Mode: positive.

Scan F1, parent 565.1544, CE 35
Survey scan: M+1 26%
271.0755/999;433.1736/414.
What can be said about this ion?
Ion formula C26H29O14+; adduct and structure open. This scan alone may not settle the call. (p = 0.91). Retention time: 46.0 min.
Annotated peaks: 271.0755 C19H11O2+
Chance of each structure for C26H28O14 [M+H]+: CC(=O)OCC1OC(OC2=CC(=O)c3c(O)c(C)c(C)c(O)c3C2=O)C(OC(C)=O)C(OC(C)=O)C1OC(C)=O, p=0.05; Schaftoside, O=c1cc(-c2ccc(O)cc2)oc2c(C3OCC(O)C(O)C3O)c(O)c(C3OC(CO)C(O)C(O)C3O)c(O)c12, p=0.05; something else, p=0.90

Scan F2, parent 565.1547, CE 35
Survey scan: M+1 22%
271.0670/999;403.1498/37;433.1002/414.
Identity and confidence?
Ion formula C26H29O14+; adduct and structure open. This scan alone may not settle the call. (p = 0.91). Retention time: 46.0 min.
Annotated peaks: 271.0670 C8H15O10+
Chance of each structure for C26H28O14 [M+H]+: CC(=O)OCC1OC(OC2=CC(=O)c3c(O)c(C)c(C)c(O)c3C2=O)C(OC(C)=O)C(OC(C)=O)C1OC(C)=O, p=0.05; Schaftoside, O=c1cc(-c2ccc(O)cc2)oc2c(C3OCC(O)C(O)C3O)c(O)c(C3OC(CO)C(O)C(O)C3O)c(O)c12, p=0.05; something else, p=0.90

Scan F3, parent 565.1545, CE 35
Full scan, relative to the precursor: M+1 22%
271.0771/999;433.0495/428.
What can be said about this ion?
Tentative composition C26H29O14+. This scan alone may not settle the call. Retention time: 46.2 min.

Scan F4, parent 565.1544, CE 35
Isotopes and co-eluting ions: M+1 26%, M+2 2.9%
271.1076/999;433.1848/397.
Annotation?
Tentative composition C26H29O14+. This scan alone may not settle the call. Much of the strong signal is not assigned to this ion. Retention time: 46.3 min.

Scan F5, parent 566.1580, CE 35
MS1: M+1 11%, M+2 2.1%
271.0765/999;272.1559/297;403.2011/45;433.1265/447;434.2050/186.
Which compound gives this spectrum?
Tentative composition C26H29O14+. What was isolated is the M+1 isotope of that ion. (p = 0.85). Retention time: 46.3 min.

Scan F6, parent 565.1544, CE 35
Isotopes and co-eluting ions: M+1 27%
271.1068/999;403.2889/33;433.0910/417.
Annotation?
Tentative composition C26H29O14+. This scan alone may not settle the call. Much of the strong signal is not assigned to this ion. Retention time: 46.3 min.

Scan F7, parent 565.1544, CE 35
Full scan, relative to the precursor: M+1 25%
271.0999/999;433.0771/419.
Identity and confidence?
Tentative composition C26H29O14+. This scan alone may not settle the call. Retention time: 46.3 min.

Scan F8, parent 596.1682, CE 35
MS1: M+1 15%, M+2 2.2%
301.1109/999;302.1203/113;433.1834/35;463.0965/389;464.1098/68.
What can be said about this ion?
Tentative composition C27H31O15+. What was isolated is the M+1 isotope of that ion. Retention time: 46.3 min.

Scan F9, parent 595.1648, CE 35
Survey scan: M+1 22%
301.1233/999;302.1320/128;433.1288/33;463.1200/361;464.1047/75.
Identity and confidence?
Ion formula C27H31O15+; adduct and structure open. This scan alone may not settle the call. (p = 0.90). Retention time: 46.5 min.
Annotated peaks: 301.1233 C21H17O2+

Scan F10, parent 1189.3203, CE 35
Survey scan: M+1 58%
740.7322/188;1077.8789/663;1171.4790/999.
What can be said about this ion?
Tentative composition C54H61O30+. This scan alone may not settle the call. Much of the strong signal is not assigned to this ion. Retention time: 46.5 min.

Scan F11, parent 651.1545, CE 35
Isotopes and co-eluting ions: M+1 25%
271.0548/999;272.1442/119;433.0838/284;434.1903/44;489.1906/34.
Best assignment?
Tentative composition C29H31O17+. (p = 0.52). Retention time: 46.9 min.
Annotated peaks: 433.0838 C13H21O16+
Chance of each structure: Malonylapiin, O=C(O)CC(=O)OCC1OC(Oc2cc(O)c3c(=O)cc(-c4ccc(O)cc4)oc3c2)C(OC2OCC(O)(CO)C2O)C(O)C1O as [M+H]+, p=0.10; O=C(O)CC(=O)OCC1OC(Oc2cc3c(O)cc(O)cc3[o+]c2-c2ccc(O)cc2)C(OC2OCC(O)C(O)C2O)C(O)C1O as [M]+, p=0.04; Apigenin 7-O-(6''-malonyl-apiosyl-glucoside), O=C(O)CC(=O)OCC1OC(OCC2OC(Oc3cc(O)c4c(=O)cc(-c5ccc(O)cc5)oc4c3)C(O)C(O)C2O)C(O)C1O as [M+H]+, p=0.04; something else, p=0.82

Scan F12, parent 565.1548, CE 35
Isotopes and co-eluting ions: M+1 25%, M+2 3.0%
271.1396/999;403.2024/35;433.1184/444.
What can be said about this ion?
Ion formula C26H29O14+; adduct and structure open. This scan alone may not settle the call. Retention time: 47.0 min.

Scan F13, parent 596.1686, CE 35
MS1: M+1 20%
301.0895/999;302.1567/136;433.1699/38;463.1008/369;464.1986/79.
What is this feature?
Tentative composition C27H31O15+. What was isolated is the M+1 isotope of that ion. Retention time: 47.1 min.

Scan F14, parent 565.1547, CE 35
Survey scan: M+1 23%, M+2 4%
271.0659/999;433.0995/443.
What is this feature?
Tentative composition C26H29O14+. (p = 0.57). Retention time: 47.1 min.
Annotated peaks: 433.0995 C17H21O13+; 271.0659 C8H15O10+
Chance of each structure for C26H28O14 [M+H]+: Apiin, O=c1cc(-c2ccc(O)cc2)oc2cc(OC3OC(CO)C(O)C(O)C3OC3OCC(O)(CO)C3O)cc(O)c12, p=0.26; something else, p=0.74

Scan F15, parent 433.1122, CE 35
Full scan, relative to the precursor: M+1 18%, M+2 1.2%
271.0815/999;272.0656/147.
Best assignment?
Ion formula C21H21O10+; adduct and structure open. May be an in-source fragment. (p = 0.96). Retention time: 47.3 min.
Annotated peaks: 271.0815 C12H15O7+

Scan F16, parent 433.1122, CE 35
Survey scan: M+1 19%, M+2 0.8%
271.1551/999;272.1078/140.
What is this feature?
Ion formula C21H21O10+; adduct and structure open. May be an in-source fragment. Much of the strong signal is not assigned to this ion. Retention time: 47.3 min.

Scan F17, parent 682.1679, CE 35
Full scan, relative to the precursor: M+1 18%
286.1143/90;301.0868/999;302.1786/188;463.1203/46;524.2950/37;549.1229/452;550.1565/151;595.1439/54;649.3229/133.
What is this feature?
Tentative composition C30H33O18+. What was isolated is the M+1 isotope of that ion. (p = 0.74). Retention time: 48.9 min.

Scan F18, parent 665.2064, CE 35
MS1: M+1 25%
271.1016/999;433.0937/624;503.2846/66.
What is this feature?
Tentative composition C31H37O16+. This scan alone may not settle the call. (p = 0.88). Retention time: 49.5 min.
Annotated peaks: 271.1016 C9H19O9+

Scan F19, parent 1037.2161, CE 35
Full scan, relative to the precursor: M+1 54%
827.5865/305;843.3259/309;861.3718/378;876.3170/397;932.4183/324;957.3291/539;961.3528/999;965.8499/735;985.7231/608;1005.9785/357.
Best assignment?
Tentative composition C48H45O26+. This scan alone may not settle the call. Much of the strong signal is not assigned to this ion. Retention time: 50.1 min.

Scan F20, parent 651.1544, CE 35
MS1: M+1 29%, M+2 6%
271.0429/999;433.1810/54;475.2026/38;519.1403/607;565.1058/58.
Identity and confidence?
Candidate ion formulas, none certain: C33H33O10P2+, score 0.34. Retention time: 50.3 min.

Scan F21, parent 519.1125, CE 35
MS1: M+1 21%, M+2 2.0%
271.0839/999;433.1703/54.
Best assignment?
Tentative composition C24H23O13+. This scan alone may not settle the call. Retention time: 50.4 min.

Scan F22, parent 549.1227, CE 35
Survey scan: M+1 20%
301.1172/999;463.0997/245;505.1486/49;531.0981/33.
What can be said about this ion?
Tentative composition C25H25O14+. This scan alone may not settle the call. Much of the strong signal is not assigned to this ion. Retention time: 51.0 min.

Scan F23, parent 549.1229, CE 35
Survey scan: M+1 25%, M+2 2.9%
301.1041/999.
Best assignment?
Tentative composition C25H25O14+. This scan alone may not settle the call. Retention time: 51.6 min.

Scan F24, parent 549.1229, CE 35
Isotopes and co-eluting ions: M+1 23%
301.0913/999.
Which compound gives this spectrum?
Tentative composition C25H25O14+. This scan alone may not settle the call. (p = 0.86). Retention time: 51.6 min.
Annotated peaks: 301.0913 C13H17O8+
Chance of each structure: Peonidin 3-(6''-malonyl-glucoside), COc1cc(-c2[o+]c3cc(O)cc(O)c3cc2OC2OC(COC(=O)CC(=O)O)C(O)C(O)C2O)ccc1O as [M]+, p=0.15; Chrysoeriol 7-O-(6''-malonyl-glucoside), COc1cc(-c2cc(=O)c3c(O)cc(OC4OC(COC(=O)CC(=O)O)C(O)C(O)C4O)cc3o2)ccc1O as [M+H]+, p=0.06; COc1c(OC2OC(COC(=O)CC(=O)O)C(O)C(O)C2O)cc2oc(-c3ccc(O)cc3)cc(=O)c2c1O as [M+H]+, p=0.05; Luteolin 4'-methyl ether 7-(6''-malonylglucoside), COc1ccc(-c2cc(=O)c3c(O)cc(OC4OC(COC(=O)CC(=O)O)C(O)C(O)C4O)cc3o2)cc1O as [M+H]+, p=0.05; something else, p=0.69

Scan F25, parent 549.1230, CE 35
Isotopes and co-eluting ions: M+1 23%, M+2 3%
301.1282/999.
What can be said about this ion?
Tentative composition C25H25O14+. This scan alone may not settle the call. Retention time: 51.7 min.

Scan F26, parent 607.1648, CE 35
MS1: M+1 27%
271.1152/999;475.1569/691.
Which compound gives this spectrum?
Tentative composition C28H31O15+. This scan alone may not settle the call. Retention time: 51.7 min.

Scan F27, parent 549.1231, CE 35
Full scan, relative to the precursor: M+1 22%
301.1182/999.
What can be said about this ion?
Tentative composition C25H25O14+. This scan alone may not settle the call. Much of the strong signal is not assigned to this ion. Retention time: 51.7 min.

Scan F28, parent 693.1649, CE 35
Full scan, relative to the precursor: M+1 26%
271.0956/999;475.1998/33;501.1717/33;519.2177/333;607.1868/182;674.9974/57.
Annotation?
Candidate ion formulas, none certain: C23H39N2O18P2+, score 0.27. Retention time: 51.7 min.

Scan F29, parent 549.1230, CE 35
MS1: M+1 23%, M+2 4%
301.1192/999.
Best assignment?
Tentative composition C25H25O14+. This scan alone may not settle the call. Much of the strong signal is not assigned to this ion. Retention time: 51.7 min.

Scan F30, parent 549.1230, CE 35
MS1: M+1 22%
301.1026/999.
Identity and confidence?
Tentative composition C25H25O14+. This scan alone may not settle the call. (p = 0.86). Retention time: 51.7 min.
Annotated peaks: 301.1026 C24H13+
Chance of each structure: Peonidin 3-(6''-malonyl-glucoside), COc1cc(-c2[o+]c3cc(O)cc(O)c3cc2OC2OC(COC(=O)CC(=O)O)C(O)C(O)C2O)ccc1O as [M]+, p=0.15; Chrysoeriol 7-O-(6''-malonyl-glucoside), COc1cc(-c2cc(=O)c3c(O)cc(OC4OC(COC(=O)CC(=O)O)C(O)C(O)C4O)cc3o2)ccc1O as [M+H]+, p=0.06; COc1c(OC2OC(COC(=O)CC(=O)O)C(O)C(O)C2O)cc2oc(-c3ccc(O)cc3)cc(=O)c2c1O as [M+H]+, p=0.05; Luteolin 4'-methyl ether 7-(6''-malonylglucoside), COc1ccc(-c2cc(=O)c3c(O)cc(OC4OC(COC(=O)CC(=O)O)C(O)C(O)C4O)cc3o2)cc1O as [M+H]+, p=0.05; something else, p=0.69

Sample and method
Listed for the study as a whole: Petroselinum crispum, blank sample
MS platform: LTQ-FT (Thermo Fisher Scientific)
Run details: organism: Petroselinum crispum; cultivar: Paramount; tissue: shoot; treatment: cultivation shelf grown, 34S labeled
Project: LC-MS analysis of parsley
